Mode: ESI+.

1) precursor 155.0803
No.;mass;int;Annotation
1;55.0542;3.2;
2;56.9637;6.8;
3;58.0287;3.7;
4;58.0647;100.0;C3H8N+
5;59.0674;4.1;
6;60.0442;3.5;
7;70.0648;87.5;C4H8N+
8;71.0683;5.7;
9;72.9371;6.4;
10;72.9864;3.6;
11;82.0651;31.7;C5H8N+
12;83.0494;4.0;C5H7O+
13;85.0393;7.1;C3H5N2O+
14;98.0589;4.4;
15;99.0915;11.5;C5H11N2+
16;113.9633;2.4;
17;125.0704;2.0;
18;127.0869;15.1;C6H11N2O+
19;155.0813;45.1;C7H11N2O2+ (precursor)
ID: Tentative composition C7H11N2O2+. This spectrum alone may not be enough to confirm it. Confidence 0.56. RT 5.0 min.
Candidates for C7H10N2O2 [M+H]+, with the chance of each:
  Cyclo-prolylglycine, O=C1NCC(=O)N2CCCC12 (49%)
  none of these (51%)

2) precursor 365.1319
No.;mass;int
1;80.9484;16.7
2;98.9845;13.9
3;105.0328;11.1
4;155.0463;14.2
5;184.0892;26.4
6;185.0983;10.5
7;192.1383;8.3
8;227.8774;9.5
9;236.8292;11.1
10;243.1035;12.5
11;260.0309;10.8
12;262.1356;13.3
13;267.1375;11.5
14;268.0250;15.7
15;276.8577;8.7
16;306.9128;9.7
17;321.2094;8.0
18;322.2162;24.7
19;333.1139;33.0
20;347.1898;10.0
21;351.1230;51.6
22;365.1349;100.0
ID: Tentative composition C18H25N2O2S2+. A better scan would help confirm this. RT 5.1 min.

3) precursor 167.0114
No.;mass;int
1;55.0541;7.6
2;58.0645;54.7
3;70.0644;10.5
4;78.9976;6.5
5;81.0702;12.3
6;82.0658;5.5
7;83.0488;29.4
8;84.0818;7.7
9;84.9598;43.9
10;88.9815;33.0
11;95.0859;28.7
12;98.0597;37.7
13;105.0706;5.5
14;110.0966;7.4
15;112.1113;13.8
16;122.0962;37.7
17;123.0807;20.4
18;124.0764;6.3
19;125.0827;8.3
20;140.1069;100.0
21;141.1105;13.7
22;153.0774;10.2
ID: Reads as inorganic or metal-containing ion. A better scan would help confirm this. Confidence 0.78. RT 4.8 min.

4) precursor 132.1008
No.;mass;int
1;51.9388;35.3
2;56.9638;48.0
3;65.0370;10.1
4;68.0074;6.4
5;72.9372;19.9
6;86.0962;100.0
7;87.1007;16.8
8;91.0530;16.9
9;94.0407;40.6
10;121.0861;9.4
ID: Likely formula C6H13NO2 ([M+H]+, ion C6H14NO2+). Some main peaks are unassigned, so the spectrum may be mixed. RT 5.1 min.

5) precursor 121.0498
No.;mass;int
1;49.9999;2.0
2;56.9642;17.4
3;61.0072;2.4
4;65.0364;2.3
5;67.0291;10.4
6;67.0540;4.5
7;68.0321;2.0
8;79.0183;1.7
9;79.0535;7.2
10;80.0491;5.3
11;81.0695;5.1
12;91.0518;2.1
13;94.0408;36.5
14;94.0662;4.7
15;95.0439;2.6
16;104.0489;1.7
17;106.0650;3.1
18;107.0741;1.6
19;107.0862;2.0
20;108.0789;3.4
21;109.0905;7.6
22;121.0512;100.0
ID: Ion formula C5H5N4+; adduct and structure open. A better scan would help confirm this. RT 5.1 min.

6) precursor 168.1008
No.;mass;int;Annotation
1;55.0535;13.6;C4H7+
2;58.0649;71.4;C3H8N+
3;78.9972;32.3;
4;81.0699;29.3;C6H9+
5;82.0657;10.7;C5H8N+
6;83.0492;57.8;C5H7O+
7;84.0818;10.0;C5H10N+
8;86.0178;12.2;
9;88.9817;99.4;
10;95.0856;46.7;C7H11+
11;96.0813;11.1;C6H10N+
12;98.0594;53.9;C5H8NO+
13;98.0970;11.0;C6H12N+
14;112.1122;36.7;C7H14N+
15;122.0963;75.5;C8H12N+
16;123.0805;51.4;C8H11O+
17;123.0982;11.1;
18;124.1119;9.5;C8H14N+
19;130.0084;13.3;
20;140.1066;100.0;C8H14NO+
21;141.1105;22.8;
22;168.1028;48.1;C9H14NO2+ (precursor)
ID: Likely formula C9H13NO2 ([M+H]+, ion C9H14NO2+). Confidence 0.84. RT 4.8 min.

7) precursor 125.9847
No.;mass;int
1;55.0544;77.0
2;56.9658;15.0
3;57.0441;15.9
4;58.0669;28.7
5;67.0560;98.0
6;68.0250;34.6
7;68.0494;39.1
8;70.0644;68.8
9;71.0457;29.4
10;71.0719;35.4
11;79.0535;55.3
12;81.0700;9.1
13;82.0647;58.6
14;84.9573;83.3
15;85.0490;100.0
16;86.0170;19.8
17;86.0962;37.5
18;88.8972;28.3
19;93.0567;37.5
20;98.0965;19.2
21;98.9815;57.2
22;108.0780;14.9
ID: No confident formula. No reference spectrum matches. RT 5.3 min.

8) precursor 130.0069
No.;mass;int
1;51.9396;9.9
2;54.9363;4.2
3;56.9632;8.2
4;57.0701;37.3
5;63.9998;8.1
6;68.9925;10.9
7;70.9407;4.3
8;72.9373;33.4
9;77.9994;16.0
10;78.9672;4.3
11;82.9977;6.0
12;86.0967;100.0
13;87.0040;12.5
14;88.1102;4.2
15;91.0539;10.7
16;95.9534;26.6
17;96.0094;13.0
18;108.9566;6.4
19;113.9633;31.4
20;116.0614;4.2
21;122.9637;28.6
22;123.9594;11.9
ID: Reads as iron adduct ion (FeC4H10O+). A better scan would help confirm this. Confidence 0.95. RT 5.0 min.

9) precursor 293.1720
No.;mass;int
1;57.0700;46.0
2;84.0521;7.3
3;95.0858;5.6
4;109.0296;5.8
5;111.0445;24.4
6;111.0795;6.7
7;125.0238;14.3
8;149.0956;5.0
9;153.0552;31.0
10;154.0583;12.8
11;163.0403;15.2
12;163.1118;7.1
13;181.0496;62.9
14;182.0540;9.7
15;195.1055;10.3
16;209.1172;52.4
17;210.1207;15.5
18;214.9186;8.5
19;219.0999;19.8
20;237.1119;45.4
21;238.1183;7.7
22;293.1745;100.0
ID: Precursor loses C4H8 to 237.1119. Candidate ion formulas, none certain: C17H25O4+ (score 0.56, explains 57%). The first would be C17H24O4 as [M+H]+. If C17H25O4+: fragments: 237.1119 C13H17O4+, 209.1172 C12H17O3+, 181.0496 C9H9O4+, 163.1118 C11H15O+, 153.0552 C8H9O3+, 149.0956 C10H13O+, 125.0238 C6H5O3+, 111.0445 C6H7O2+, 95.0858 C7H11+, 57.0700 C4H9+. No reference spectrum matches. RT 4.5 min.

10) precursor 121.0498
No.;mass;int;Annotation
1;52.0174;2.9;C3H2N+
2;53.0365;2.3;
3;56.9641;17.2;
4;59.0084;1.3;
5;67.0294;16.4;C3H3N2+
6;68.0107;1.1;
7;68.0568;1.4;
8;68.9977;1.3;
9;70.0122;4.5;
10;77.0134;1.6;C4HN2+
11;77.0379;2.2;
12;79.0165;3.2;
13;80.0614;1.2;
14;84.9593;4.2;
15;91.0547;1.4;
16;94.0401;33.3;C4H4N3+
17;94.0642;1.9;
18;95.0453;1.3;
19;106.0647;7.1;
20;107.0741;1.5;
21;112.9656;1.2;
22;121.0513;100.0;C5H5N4+ (precursor)
ID: Tentatively Purine, c1ncc2nc[nH]c2n1 (C5H4N4, [M+H]+). Confidence 0.67. RT 4.7 min.
Candidates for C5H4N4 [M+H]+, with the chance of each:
  Purine, c1ncc2nc[nH]c2n1 (67%)
  2,4,7,8-tetrazabicyclo[4.2.1]nona-1(8),2,4,6(9)-tetraene, C1=NC=Nc2cc1[nH]n2 (3%)
  none of these (30%)

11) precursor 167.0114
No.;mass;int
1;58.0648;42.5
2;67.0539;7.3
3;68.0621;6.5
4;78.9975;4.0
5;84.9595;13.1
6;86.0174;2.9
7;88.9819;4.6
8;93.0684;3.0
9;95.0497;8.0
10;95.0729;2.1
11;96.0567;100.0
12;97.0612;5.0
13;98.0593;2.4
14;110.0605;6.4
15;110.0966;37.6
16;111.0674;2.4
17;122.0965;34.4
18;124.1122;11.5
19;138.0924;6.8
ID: Reads as inorganic or metal-containing ion. A better scan would help confirm this. Confidence 0.78. RT 5.1 min.

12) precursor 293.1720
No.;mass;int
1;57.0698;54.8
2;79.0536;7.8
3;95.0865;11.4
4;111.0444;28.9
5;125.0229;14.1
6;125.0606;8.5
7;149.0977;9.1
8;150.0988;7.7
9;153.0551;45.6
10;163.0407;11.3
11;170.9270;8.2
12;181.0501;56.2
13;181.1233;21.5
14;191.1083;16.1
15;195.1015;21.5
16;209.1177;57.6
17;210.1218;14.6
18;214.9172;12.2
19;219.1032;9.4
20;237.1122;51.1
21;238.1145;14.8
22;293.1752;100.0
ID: Precursor loses C4H8 to 237.1122. Candidate ion formulas, none certain: C17H25O4+ (score 0.87, explains 66%). The first would be C17H24O4 as [M+H]+. If C17H25O4+: assigned ions: 237.1122 C13H17O4+, 209.1177 C12H17O3+, 195.1015 C11H15O3+, 181.1233 C11H17O2+, 181.0501 C9H9O4+, 153.0551 C8H9O3+, 125.0606 C7H9O2+, 125.0229 C6H5O3+, 111.0444 C6H7O2+, 95.0865 C7H11+, 79.0536 C6H7+, 57.0698 C4H9+. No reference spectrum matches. RT 5.4 min.

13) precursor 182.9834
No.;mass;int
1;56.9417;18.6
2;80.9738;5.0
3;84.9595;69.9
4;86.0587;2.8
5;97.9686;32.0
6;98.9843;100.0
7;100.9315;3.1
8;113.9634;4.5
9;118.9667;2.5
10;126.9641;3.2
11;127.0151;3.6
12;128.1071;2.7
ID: Reads as inorganic or metal-containing ion. Confidence 0.80. RT 5.0 min.

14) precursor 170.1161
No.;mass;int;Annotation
1;57.0561;2.8;
2;58.0646;100.0;C3H8N+
3;60.9861;2.5;
4;67.0194;2.4;
5;68.0487;3.5;
6;70.0642;2.3;
7;71.9287;3.1;
8;74.0312;2.1;
9;78.9974;12.3;
10;84.0441;2.6;
11;86.0173;10.4;
12;88.9818;34.8;
13;96.0455;6.3;
14;98.0605;18.3;C5H8NO+
15;98.0967;20.8;C6H12N+
16;99.0806;4.9;C6H11O+
17;111.0812;2.3;
18;114.0545;3.0;
19;116.9875;2.8;
20;129.0689;2.8;
21;130.0103;4.5;
22;156.1377;12.4;
ID: Likely formula C9H15NO2 ([M+H]+, ion C9H16NO2+). Confidence 0.78. RT 4.4 min.

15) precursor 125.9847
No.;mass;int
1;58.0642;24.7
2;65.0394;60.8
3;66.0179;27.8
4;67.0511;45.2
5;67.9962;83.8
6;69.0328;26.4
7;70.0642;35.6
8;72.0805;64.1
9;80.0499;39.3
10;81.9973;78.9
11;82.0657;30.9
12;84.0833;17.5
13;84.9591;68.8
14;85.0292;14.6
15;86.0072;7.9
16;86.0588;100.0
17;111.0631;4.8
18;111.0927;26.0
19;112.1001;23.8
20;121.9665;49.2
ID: No confident formula. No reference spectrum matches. RT 4.7 min.

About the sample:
Species: Streptomyces sp.
Study design: An endophytic Streptomyces strain from Citrus was cultured in two media and analysed by LC-MS for molecular networking. Culture broth (Meio) and mycelium (Micelio) extracts, some with XAD resin, were compared.
Material: mycelium
Strain: CBMAI 2043
Dataset: Endophytic Streptomyces sp. CBMAI 2043
